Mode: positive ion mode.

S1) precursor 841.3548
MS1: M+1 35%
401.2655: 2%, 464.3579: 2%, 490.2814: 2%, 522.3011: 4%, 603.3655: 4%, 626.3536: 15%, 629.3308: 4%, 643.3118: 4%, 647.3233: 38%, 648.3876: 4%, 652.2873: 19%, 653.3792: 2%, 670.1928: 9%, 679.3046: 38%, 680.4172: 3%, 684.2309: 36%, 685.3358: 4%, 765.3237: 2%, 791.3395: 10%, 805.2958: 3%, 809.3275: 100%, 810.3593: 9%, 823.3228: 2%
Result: Mass differences fit CH4O to 809.3275, C6H10O5 to 679.3046. tR 42.9 min. CE 35.

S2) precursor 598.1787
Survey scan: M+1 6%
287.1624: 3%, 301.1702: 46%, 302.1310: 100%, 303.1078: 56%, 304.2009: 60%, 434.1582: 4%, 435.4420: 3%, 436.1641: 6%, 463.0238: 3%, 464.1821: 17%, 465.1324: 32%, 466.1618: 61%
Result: Candidate ion formulas, none certain: C30H29N3NaO9+ (score 0.31, explains 89%). tR 46.3 min. CE 35.

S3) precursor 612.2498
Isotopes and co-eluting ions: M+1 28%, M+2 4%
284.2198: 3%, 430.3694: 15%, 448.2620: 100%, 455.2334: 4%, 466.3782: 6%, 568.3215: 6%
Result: Candidate ion formulas, none certain: C33H39N3NaO5S+ (score 0.11, explains 55%). tR 48.4 min. CE 35.

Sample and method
Listed for the study as a whole: Petroselinum crispum, blank sample
MS platform: LTQ-FT (Thermo Fisher Scientific)
This injection: cultivar: Paramount; tissue: shoot; treatment: cultivation shelf grown
Project: LC-MS analysis of parsley
